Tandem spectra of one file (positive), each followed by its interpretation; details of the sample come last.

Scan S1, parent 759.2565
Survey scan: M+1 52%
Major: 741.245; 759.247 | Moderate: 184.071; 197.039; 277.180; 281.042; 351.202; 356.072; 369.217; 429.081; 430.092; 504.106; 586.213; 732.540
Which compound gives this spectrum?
Tentative formulas, best first: C43H39N2O11+ 0.17. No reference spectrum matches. It comes off at 2.4 min.

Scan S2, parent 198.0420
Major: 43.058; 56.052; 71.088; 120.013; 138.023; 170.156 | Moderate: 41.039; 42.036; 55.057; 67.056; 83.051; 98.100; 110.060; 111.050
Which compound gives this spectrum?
Precursor loses C2H4O2 to 138.023. Fragments with one fitting formula: 83.051 C5H7O+, 41.039 C3H5+. Formula: undetermined. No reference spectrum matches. The spectrum may be mixed. It comes off at 2.4 min.

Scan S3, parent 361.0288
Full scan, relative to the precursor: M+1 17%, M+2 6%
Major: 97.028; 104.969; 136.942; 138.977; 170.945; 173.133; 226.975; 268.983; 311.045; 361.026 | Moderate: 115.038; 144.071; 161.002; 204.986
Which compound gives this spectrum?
Formula: undetermined. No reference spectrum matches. It comes off at 2.4 min.

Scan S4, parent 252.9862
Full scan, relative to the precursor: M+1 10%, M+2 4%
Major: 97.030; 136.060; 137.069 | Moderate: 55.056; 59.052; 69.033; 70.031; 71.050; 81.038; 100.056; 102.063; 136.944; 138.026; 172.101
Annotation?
Formula: undetermined. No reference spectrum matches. It comes off at 2.4 min.

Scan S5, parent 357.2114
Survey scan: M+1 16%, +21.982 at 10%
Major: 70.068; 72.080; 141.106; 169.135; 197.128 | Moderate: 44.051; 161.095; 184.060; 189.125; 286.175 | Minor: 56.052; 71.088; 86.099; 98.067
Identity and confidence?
The ion is C16H29N4O5+. This scan alone may not settle the call. It comes off at 2.4 min.

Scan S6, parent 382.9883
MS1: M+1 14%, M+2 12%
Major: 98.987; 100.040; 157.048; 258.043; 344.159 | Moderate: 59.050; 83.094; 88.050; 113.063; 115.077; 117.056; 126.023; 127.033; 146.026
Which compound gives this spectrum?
Fragments with one fitting formula: 117.056 C5H9O3+, 100.040 C4H6NO2+, 59.050 C3H7O+. Formula: undetermined. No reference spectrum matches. It comes off at 2.4 min.

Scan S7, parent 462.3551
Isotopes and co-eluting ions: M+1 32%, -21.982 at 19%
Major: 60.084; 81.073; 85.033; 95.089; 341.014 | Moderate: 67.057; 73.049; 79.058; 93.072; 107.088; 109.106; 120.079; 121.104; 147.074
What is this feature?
Fragments with one fitting formula: 107.088 C8H11+, 93.072 C7H9+. Formula: undetermined. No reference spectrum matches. It comes off at 2.4 min.

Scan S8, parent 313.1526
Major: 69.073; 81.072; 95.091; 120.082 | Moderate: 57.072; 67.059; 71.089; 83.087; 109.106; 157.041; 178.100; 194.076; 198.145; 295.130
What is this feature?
Fragments with one fitting formula: 120.082 C8H10N+, 83.087 C6H11+, 81.072 C6H9+. Commonly read as 120.082 (phenylalanine immonium), though other structures fit. Tentative formulas, best first: C18H21N2O3+ 0.40. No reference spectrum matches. It comes off at 2.4 min.

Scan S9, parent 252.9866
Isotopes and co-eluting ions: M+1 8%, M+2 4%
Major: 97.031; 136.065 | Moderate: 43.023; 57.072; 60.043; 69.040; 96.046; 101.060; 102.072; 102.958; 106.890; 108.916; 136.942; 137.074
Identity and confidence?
Formula: undetermined. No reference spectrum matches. It comes off at 2.5 min.

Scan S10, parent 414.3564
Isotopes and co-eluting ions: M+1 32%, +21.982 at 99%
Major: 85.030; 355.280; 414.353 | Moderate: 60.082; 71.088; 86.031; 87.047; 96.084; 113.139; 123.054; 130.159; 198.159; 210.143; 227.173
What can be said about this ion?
The ion is C24H48NO4+. Class: Fatty Acyls. This scan alone may not settle the call. It comes off at 2.5 min.
Fragment ions: 60.082 C3H10N+; 71.088 C5H11+; 85.030 C4H5O2+; 130.159 C8H20N+

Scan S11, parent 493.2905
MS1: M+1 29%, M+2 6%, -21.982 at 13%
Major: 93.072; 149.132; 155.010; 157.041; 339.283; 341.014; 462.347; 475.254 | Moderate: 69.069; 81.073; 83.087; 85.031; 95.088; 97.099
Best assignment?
Fragments with one fitting formula: 93.072 C7H9+, 83.087 C6H11+, 69.069 C5H9+. Formula: undetermined. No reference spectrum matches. It comes off at 2.5 min.

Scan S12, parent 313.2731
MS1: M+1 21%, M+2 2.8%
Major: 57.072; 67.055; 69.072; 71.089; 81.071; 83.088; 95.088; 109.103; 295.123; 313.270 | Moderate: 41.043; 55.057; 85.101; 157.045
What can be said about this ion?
Fragments with one fitting formula: 109.103 C8H13+, 85.101 C6H13+, 81.071 C6H9+, 67.055 C5H7+. Formula: undetermined. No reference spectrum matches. It comes off at 2.5 min.

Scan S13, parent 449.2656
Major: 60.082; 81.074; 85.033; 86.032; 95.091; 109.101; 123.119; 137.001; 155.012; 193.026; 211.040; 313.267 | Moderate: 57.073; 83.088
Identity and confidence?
Fragments with one fitting formula: 60.082 C3H10N+. Formula: undetermined. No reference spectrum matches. It comes off at 2.5 min.

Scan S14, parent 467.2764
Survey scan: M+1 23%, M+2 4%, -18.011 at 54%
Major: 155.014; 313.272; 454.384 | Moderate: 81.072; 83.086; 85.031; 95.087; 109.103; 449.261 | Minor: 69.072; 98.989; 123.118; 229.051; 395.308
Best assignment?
Fragments with one fitting formula: 109.103 C8H13+, 95.087 C7H11+, 83.086 C6H11+, 81.072 C6H9+. Formula: undetermined. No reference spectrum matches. It comes off at 2.5 min.

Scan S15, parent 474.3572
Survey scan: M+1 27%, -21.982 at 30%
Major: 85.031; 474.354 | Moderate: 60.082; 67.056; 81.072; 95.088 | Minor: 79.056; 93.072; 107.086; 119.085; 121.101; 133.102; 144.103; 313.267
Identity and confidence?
Fragments with one fitting formula: 107.086 C8H11+, 93.072 C7H9+, 81.072 C6H9+, 79.056 C6H7+, 60.082 C3H10N+. Formula: undetermined. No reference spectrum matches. It comes off at 2.5 min.

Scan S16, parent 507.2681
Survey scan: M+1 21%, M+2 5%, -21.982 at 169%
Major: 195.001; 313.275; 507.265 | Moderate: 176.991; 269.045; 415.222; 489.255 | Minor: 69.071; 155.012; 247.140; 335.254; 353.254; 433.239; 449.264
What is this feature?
Formula: undetermined. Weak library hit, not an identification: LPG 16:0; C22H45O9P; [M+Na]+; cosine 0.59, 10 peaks. It comes off at 2.5 min.

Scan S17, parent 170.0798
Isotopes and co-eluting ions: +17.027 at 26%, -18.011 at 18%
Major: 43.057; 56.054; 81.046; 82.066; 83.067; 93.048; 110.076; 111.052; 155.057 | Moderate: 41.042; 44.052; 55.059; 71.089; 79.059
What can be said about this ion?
Best ion formula, uncertain: C8H12NO3+. This scan alone may not settle the call. Much of the strong signal is not assigned to this ion. It comes off at 2.5 min.

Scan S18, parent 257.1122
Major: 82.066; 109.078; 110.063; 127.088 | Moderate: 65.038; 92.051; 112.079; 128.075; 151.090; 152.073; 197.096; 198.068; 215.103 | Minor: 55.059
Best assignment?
The ion is C11H17N2O5+. Class: Carboxylic acids and derivatives. It comes off at 2.5 min.
Fragment ions: 65.038 C5H5+; 82.066 C5H8N+; 92.051 C6H6N+; 109.078 C6H9N2+; 127.088 C6H11N2O+; 152.073 C8H10NO2+; 215.103 C9H15N2O4+

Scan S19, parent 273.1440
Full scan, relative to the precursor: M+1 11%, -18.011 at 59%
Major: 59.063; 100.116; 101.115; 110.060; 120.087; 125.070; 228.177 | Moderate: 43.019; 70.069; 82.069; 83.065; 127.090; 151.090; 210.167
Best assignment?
Precursor loses C6H10O4 to 127.090. Fragments with one fitting formula: 43.019 C2H3O+. Formula: undetermined. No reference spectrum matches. It comes off at 2.5 min.

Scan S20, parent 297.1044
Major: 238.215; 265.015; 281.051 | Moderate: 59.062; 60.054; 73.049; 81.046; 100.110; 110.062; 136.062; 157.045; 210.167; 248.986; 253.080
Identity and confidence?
Fragments with one fitting formula: 81.046 C4H5N2+, 59.062 C2H7N2+. Formula: undetermined. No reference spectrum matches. It comes off at 2.5 min.

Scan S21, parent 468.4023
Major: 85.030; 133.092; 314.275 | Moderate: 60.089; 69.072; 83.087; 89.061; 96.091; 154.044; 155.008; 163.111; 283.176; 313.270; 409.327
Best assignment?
Fragments with one fitting formula: 89.061 C4H9O2+, 85.030 C4H5O2+, 83.087 C6H11+. Commonly read as 89.061 (polyethylene glycol unit), though other structures fit. Formula: undetermined. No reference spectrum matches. The spectrum may be mixed. It comes off at 2.5 min.

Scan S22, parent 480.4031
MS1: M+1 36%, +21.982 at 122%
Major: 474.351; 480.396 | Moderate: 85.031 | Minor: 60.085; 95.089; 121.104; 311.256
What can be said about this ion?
Best ion formula, uncertain: C29H54NO4+. Much of the strong signal is not assigned to this ion. It comes off at 2.5 min.

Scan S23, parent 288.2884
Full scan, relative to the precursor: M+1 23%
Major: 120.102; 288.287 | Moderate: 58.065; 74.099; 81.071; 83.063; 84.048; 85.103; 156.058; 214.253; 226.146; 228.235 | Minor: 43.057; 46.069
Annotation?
Fragments with one fitting formula: 120.102 C5H14NO2+, 85.103 C6H13+, 58.065 C3H8N+. Formula: undetermined. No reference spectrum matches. It comes off at 2.5 min.

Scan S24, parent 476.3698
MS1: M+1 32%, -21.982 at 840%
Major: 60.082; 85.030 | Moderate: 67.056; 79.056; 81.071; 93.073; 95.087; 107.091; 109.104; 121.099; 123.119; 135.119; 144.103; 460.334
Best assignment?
Fragments with one fitting formula: 135.119 C10H15+, 95.087 C7H11+, 85.030 C4H5O2+, 79.056 C6H7+, 60.082 C3H10N+. Commonly read as 85.030 (the acylcarnitine marker), though other structures fit. Formula: undetermined. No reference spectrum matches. It comes off at 2.5 min.

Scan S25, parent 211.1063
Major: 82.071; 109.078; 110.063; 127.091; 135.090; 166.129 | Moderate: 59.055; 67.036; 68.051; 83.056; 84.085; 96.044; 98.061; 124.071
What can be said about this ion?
Best ion formula, uncertain: C10H15N2O3+. This scan alone may not settle the call. Much of the strong signal is not assigned to this ion. It comes off at 2.5 min.

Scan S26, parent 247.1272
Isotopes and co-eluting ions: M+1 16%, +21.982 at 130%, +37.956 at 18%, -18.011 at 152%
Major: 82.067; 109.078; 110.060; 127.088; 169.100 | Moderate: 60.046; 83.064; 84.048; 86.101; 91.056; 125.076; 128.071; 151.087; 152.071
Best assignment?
Tentatively 2,4-diacetamido-2,4,6-trideoxy-altrose, CC(=O)NC1C(C)OC(O)C(NC(C)=O)C1O or a related isomer (C10H18N2O5, [M+H]+). It comes off at 2.5 min.
Candidates for C10H18N2O5 [M+H]+, with the chance of each: 2,4-diacetamido-2,4,6-trideoxy-altrose, CC(=O)NC1C(C)OC(O)C(NC(C)=O)C1O 0.39; CC(=O)NC1C(O)OC(C)C(O)C1NC(C)=O 0.10; CC(=O)NC(C(O)O)C1OC(C)C1NC(C)=O 0.04; none of these 0.47
Fragment ions: 60.046 C2H6NO+; 82.067 C5H8N+; 91.056 C7H7+; 109.078 C6H9N2+; 110.060 C6H8NO+; 127.088 C6H11N2O+; 128.071 C6H10NO2+; 151.087 C8H11N2O+; 152.071 C8H10NO2+; 169.100 C8H13N2O2+

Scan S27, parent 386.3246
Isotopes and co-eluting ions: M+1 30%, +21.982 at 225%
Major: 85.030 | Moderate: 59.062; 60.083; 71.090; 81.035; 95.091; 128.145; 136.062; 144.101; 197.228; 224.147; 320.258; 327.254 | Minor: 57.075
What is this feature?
Best ion formula, uncertain: C22H44NO4+. It comes off at 2.5 min.
Fragment ions: 81.035 C5H5O+; 85.030 C4H5O2+; 128.145 C8H18N+; 136.062 C4H10NO4+; 197.228 C14H29+; 320.258 C20H34NO2+; 327.254 C19H35O4+

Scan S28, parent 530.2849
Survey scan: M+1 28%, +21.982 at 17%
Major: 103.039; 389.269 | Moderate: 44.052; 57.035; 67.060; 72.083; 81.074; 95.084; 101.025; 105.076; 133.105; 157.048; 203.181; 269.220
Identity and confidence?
Best ion formula, uncertain: C26H45NO8P+. It comes off at 2.5 min.
Fragment ions: 57.035 C3H5O+; 72.083 C4H10N+; 101.025 C4H5O3+; 103.039 C4H7O3+; 203.181 C15H23+; 389.269 C24H37O4+

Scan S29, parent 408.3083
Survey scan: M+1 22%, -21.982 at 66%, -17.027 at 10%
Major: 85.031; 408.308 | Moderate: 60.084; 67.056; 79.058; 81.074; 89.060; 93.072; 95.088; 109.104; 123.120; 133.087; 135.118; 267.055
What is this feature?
Fragments with one fitting formula: 135.118 C10H15+, 93.072 C7H9+, 89.060 C4H9O2+. Formula: undetermined. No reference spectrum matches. It comes off at 2.5 min.

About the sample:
Organism: Haliotis discus hannai
MS platform: ABI Sciex 5600 TripleTOF
Sample metadata: acclimation: 30 °C for 62 days; material: hepatopancreas; method: positive ion mode, HILIC; treatment: 31 °C acute heat for 3 hours; heat exposure: group H exposure to 31°C for 3hours; chromatography: HILIC; Acquity UPLC BEH Amide (100 x 2.1mm, 1.7µm)
Study: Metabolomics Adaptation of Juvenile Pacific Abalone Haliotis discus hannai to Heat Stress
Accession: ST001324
